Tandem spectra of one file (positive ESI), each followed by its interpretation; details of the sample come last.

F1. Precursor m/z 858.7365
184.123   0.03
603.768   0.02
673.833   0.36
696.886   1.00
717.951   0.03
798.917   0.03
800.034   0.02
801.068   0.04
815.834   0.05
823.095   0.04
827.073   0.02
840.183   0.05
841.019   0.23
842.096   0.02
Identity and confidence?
Tentative composition C50H100NO9+. This scan alone may not settle the call. Much of the strong signal is not assigned to this ion. Eluted at 64.8 min.

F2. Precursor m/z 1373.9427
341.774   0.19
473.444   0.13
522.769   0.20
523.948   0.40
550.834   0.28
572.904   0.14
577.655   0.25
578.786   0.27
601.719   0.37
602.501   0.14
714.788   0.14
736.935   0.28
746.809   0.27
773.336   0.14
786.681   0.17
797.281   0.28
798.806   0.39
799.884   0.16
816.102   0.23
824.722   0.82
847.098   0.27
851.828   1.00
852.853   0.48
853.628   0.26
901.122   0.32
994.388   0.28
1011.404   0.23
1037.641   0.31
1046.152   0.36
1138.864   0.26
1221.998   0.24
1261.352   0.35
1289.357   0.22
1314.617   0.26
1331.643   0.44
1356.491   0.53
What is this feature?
Tentative composition C75H139O17P2+. This ion alone may not settle the call. Much of the strong signal is not assigned to this ion. Eluted at 64.9 min.

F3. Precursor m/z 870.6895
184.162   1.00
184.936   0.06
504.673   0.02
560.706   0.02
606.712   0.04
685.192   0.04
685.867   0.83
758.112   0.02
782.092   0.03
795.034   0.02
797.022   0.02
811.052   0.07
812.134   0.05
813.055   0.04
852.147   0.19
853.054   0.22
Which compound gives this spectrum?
Tentative composition C50H97NO8P+. This scan alone may not settle the call. Much of the strong signal is not assigned to this ion. Eluted at 64.7 min.

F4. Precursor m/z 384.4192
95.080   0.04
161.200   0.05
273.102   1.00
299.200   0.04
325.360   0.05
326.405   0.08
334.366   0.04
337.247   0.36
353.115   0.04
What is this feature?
Composition C25H54NO+; not identified further. This scan alone may not settle the call. Much of the strong signal is not assigned to this ion. Eluted at 64.8 min.

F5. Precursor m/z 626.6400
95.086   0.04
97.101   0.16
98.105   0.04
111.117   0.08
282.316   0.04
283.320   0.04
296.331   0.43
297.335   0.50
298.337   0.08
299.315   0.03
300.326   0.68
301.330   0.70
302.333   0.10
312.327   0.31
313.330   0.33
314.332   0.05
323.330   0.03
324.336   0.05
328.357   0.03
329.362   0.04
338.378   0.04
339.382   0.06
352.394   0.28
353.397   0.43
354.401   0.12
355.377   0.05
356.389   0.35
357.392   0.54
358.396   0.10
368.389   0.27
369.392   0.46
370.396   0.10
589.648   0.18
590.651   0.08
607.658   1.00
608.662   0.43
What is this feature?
By mass alone: 111.117 C8H15+, 97.101 C7H13+. Formula: undetermined. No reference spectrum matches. Eluted at 64.9 min.

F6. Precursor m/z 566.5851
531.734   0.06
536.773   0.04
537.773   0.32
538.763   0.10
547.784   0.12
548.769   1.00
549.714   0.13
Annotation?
Composition C37H76NO2+; not identified further. This scan alone may not settle the call. Much of the strong signal is not assigned to this ion. Eluted at 65.0 min.

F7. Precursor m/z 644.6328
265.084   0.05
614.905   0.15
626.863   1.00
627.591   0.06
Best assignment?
Composition C43H82NO2+; not identified further. This scan alone may not settle the call. Much of the strong signal is not assigned to this ion. Eluted at 65.1 min.

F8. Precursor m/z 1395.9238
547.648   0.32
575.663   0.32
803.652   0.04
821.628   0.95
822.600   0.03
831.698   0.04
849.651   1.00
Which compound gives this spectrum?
Tentative composition C75H138NaO17P2+. This scan alone may not settle the call. Much of the strong signal is not assigned to this ion. Eluted at 64.9 min.

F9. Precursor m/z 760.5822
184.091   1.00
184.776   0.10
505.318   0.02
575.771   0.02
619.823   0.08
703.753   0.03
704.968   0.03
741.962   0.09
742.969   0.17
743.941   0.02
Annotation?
Tentative composition C42H83NO8P+. This scan alone may not settle the call. Much of the strong signal is not assigned to this ion. Eluted at 64.8 min.

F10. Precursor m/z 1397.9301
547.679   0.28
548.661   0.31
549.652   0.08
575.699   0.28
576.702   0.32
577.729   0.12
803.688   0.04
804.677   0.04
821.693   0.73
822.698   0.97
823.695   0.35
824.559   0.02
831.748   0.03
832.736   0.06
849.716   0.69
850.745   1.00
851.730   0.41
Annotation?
Tentative composition C75H138NaO17P2+. The selected precursor is its M+2 isotope peak. Eluted at 65.0 min.

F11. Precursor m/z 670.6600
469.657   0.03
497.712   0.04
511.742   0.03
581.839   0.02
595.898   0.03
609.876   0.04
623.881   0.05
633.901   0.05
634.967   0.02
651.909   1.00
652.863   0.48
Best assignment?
Likely inorganic or metal-containing ion. (p = 0.80). Eluted at 65.1 min.

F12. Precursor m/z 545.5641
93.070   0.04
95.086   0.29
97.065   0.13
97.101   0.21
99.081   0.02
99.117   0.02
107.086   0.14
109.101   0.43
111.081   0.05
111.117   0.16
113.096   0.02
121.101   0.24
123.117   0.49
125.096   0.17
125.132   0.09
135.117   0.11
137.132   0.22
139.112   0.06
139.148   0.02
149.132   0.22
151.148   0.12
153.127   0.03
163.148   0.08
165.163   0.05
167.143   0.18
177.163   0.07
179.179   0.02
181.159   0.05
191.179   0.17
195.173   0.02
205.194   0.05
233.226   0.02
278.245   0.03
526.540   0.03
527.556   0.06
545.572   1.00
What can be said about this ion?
Losses from the precursor: H2O to 527.556. Formula candidates: C38H73O+, score 0.86. Under C38H73O+: assigned ions: 527.556 C38H71+, 205.194 C15H25+, 191.179 C14H23+, 181.159 C12H21O+, 179.179 C13H23+, 177.163 C13H21+, 167.143 C11H19O+, 165.163 C12H21+, 163.148 C12H19+, 153.127 C10H17O+, 151.148 C11H19+, 149.132 C11H17+, 139.112 C9H15O+, 137.132 C10H17+, 135.117 C10H15+, 125.132 C9H17+, 125.096 C8H13O+, 123.117 C9H15+, 121.101 C9H13+, 111.117 C8H15+, 111.081 C7H11O+, 109.101 C8H13+, 107.086 C8H11+, 97.101 C7H13+, 97.065 C6H9O+, 95.086 C7H11+, 93.070 C7H9+. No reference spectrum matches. Eluted at 65.0 min.

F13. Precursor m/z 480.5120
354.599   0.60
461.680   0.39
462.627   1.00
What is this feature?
Tentative composition C32H66NO+. This scan alone may not settle the call. Eluted at 64.9 min.

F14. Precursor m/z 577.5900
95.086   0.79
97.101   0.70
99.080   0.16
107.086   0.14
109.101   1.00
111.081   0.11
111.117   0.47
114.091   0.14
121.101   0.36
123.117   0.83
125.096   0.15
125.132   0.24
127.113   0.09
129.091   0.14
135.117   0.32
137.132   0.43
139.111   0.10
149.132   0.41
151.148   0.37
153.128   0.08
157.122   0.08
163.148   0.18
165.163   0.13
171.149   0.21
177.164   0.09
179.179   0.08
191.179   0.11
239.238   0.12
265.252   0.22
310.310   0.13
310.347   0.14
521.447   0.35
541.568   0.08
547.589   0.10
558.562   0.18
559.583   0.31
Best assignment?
C39H77O2+; most likely C39H76O2 as [M+H]+. No structure assigned. (p = 0.80). Eluted at 64.7 min.
Fragment ions: 559.583 = C39H75O+ (H2O lost); 541.568 = C39H73+ (2 H2O lost); 265.252 = C18H33O+; 239.238 = C16H31O+; 191.179 = C14H23+; 179.179 = C13H23+; 177.164 = C13H21+; 165.163 = C12H21+; 163.148 = C12H19+; 157.122 = C9H17O2+; 153.128 = C10H17O+; 151.148 = C11H19+; 149.132 = C11H17+; 139.111 = C9H15O+; 137.132 = C10H17+; 135.117 = C10H15+; 129.091 = C7H13O2+; 127.113 = C8H15O+; 125.132 = C9H17+; 125.096 = C8H13O+; 123.117 = C9H15+; 121.101 = C9H13+; 111.117 = C8H15+; 111.081 = C7H11O+; 109.101 = C8H13+; 107.086 = C8H11+; 99.080 = C6H11O+; 97.101 = C7H13+; 95.086 = C7H11+

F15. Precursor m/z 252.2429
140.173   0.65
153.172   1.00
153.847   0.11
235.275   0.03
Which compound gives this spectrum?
Composition C15H30N3+; not identified further. This scan alone may not settle the call. Much of the strong signal is not assigned to this ion. Eluted at 64.7 min.

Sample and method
Species: Homo sapiens
Instrument: LTQ Orbitrap Velos
Study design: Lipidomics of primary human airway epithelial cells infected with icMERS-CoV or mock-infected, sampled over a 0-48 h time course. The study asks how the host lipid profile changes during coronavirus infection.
Time: 36 h
Treatment: mock infection
Method: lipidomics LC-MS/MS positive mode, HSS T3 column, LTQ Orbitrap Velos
Material: primary human airway epithelial cells
Title: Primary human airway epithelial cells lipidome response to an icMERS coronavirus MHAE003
